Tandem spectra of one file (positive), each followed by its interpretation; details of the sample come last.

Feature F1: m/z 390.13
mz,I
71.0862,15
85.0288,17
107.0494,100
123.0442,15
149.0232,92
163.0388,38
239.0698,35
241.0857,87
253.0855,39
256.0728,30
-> Reads as calcium adduct ion (CaC14H26N2O8+). Observed at 98 s.

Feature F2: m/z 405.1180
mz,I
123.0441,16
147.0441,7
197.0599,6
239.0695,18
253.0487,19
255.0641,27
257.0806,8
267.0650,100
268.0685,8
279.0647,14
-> By mass alone: 123.0441 C7H7O2+. Observed at 98 s.

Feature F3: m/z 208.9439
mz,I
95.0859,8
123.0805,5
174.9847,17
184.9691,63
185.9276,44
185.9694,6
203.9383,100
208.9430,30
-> Likely inorganic or metal-containing ion. Observed at 99 s.

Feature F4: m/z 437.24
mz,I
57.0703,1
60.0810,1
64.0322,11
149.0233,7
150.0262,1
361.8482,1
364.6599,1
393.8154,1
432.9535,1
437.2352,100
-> By mass alone: 149.0233 C8H5O3+, 60.0810 C3H10N+, 57.0703 C4H9+. Observed at 102 s.

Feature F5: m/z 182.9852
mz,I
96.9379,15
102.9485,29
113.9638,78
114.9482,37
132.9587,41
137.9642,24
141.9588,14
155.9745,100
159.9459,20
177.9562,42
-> Likely inorganic or metal-containing ion. Observed at 103 s.

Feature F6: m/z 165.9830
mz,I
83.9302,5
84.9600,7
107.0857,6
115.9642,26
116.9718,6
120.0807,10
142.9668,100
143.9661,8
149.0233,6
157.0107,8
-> Likely inorganic or metal-containing ion. Observed at 105 s.

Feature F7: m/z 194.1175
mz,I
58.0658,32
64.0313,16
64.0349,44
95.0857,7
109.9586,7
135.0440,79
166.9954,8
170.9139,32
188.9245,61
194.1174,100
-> By mass alone: 95.0857 C7H11+. Observed at 106 s.

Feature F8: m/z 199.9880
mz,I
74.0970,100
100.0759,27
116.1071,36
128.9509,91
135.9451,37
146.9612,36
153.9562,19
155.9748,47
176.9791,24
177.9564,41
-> Likely inorganic or metal-containing ion. Observed at 106 s.

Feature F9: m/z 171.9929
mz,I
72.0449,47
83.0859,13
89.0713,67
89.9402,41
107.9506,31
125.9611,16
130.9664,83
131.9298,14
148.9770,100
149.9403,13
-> Likely inorganic or metal-containing ion. Observed at 107 s.

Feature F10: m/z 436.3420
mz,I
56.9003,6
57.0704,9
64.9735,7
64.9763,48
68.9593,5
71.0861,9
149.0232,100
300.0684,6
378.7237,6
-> By mass alone: 149.0232 C8H5O3+, 71.0861 C5H11+, 57.0704 C4H9+. Observed at 107 s.

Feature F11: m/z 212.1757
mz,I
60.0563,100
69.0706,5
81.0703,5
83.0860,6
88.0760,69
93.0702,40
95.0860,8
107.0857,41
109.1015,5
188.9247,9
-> By mass alone: 107.0857 C8H11+, 95.0860 C7H11+, 93.0702 C7H9+, 88.0760 C4H10NO+, 83.0860 C6H11+, 81.0703 C6H9+. Observed at 108 s.

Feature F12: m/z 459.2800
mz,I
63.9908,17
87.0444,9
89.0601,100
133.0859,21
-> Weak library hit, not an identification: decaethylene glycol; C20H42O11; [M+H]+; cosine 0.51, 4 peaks. By mass alone: 133.0859 C6H13O3+, 89.0601 C4H9O2+, 87.0444 C4H7O2+. Observed at 109 s.

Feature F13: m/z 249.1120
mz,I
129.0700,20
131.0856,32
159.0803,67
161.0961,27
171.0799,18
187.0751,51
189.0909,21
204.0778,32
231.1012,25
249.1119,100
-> By mass alone: 161.0961 C11H13O+, 131.0856 C10H11+, 129.0700 C10H9+. Observed at 112 s.

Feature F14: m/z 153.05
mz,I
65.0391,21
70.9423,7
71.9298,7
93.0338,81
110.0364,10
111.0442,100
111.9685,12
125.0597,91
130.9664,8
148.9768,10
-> By mass alone: 65.0391 C5H5+. Observed at 112 s.

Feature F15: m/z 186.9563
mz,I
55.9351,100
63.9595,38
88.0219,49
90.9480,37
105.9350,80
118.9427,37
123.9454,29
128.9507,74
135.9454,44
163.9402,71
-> Likely inorganic or metal-containing ion. Observed at 113 s.

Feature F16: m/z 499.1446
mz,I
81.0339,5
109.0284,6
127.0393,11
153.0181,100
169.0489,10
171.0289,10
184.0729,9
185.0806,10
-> By mass alone: 171.0289 C7H7O5+, 127.0393 C6H7O3+, 109.0284 C6H5O2+. Observed at 113 s.

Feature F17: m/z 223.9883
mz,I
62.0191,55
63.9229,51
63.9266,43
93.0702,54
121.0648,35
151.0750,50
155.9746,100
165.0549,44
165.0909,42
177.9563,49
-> Not annotated. Observed at 114 s.

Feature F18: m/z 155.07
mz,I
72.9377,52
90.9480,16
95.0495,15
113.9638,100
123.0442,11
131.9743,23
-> By mass alone: 123.0442 C7H7O2+, 95.0495 C6H7O+. Observed at 118 s.

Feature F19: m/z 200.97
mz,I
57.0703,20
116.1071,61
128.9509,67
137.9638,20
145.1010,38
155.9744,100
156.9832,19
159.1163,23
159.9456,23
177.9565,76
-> Likely inorganic or metal-containing ion. Observed at 119 s.

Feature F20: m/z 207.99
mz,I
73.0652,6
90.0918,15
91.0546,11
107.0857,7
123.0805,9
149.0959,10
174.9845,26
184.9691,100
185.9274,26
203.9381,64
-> Likely inorganic or metal-containing ion. Observed at 119 s.

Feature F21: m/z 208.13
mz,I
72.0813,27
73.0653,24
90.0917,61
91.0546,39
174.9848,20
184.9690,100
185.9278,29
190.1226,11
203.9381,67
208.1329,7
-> By mass alone: 90.0917 C4H12NO+, 73.0653 C4H9O+, 72.0813 C4H10N+. Observed at 120 s.

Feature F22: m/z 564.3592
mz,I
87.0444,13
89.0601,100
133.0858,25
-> By mass alone: 133.0858 C6H13O3+, 89.0601 C4H9O2+, 87.0444 C4H7O2+. Observed at 120 s.

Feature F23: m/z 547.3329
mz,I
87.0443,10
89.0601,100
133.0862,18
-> By mass alone: 133.0862 C6H13O3+, 89.0601 C4H9O2+, 87.0443 C4H7O2+. Observed at 121 s.

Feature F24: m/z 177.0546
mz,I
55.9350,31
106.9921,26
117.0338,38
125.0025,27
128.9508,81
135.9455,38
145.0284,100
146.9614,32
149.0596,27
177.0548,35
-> Not annotated. Observed at 122 s.

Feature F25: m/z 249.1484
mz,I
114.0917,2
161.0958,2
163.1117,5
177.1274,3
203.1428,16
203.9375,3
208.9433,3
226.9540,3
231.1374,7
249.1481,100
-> By mass alone: 163.1117 C11H15O+, 114.0917 C6H12NO+. Observed at 123 s.

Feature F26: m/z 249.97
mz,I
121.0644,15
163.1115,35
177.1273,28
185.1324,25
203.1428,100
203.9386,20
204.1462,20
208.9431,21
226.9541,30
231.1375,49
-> No annotation. Observed at 124 s.

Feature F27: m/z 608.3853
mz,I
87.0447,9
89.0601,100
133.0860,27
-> By mass alone: 133.0860 C6H13O3+, 89.0601 C4H9O2+, 87.0447 C4H7O2+. Observed at 125 s.

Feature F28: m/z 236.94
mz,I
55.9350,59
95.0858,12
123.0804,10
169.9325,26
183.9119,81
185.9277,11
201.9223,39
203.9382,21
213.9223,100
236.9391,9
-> Likely inorganic or metal-containing ion. Observed at 126 s.

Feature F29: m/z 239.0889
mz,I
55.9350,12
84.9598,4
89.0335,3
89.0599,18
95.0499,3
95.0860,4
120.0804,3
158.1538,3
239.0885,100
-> By mass alone: 95.0860 C7H11+, 89.0599 C4H9O2+. Observed at 127 s.

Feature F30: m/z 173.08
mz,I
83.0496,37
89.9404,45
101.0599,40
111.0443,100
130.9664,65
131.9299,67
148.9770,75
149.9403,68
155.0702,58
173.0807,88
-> By mass alone: 155.0702 C8H11O3+, 111.0443 C6H7O2+, 101.0599 C5H9O2+, 83.0496 C5H7O+. Observed at 127 s.

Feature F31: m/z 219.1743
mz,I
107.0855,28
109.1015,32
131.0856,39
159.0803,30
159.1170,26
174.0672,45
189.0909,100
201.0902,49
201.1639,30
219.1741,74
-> By mass alone: 159.1170 C12H15+, 131.0856 C10H11+, 109.1015 C8H13+, 107.0855 C8H11+. Observed at 129 s.

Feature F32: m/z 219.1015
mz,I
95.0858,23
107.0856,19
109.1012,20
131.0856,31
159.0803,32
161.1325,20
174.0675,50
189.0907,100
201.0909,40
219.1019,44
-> By mass alone: 131.0856 C10H11+, 109.1012 C8H13+, 107.0856 C8H11+, 95.0858 C7H11+. Observed at 130 s.

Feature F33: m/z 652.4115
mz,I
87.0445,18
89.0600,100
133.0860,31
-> By mass alone: 133.0860 C6H13O3+, 89.0600 C4H9O2+, 87.0445 C4H7O2+. Observed at 130 s.

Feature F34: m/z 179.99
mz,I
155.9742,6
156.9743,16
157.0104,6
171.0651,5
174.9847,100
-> Likely inorganic or metal-containing ion. Observed at 132 s.

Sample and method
Organism: Euphorbiaceae
Mass spectrometer: Q-Exactive Plus
Preparation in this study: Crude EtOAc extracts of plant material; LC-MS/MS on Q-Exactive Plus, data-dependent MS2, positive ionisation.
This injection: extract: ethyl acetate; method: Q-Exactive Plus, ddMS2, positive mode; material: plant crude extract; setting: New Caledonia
Title: New Caledonian Euphorbiaceae part2
Repository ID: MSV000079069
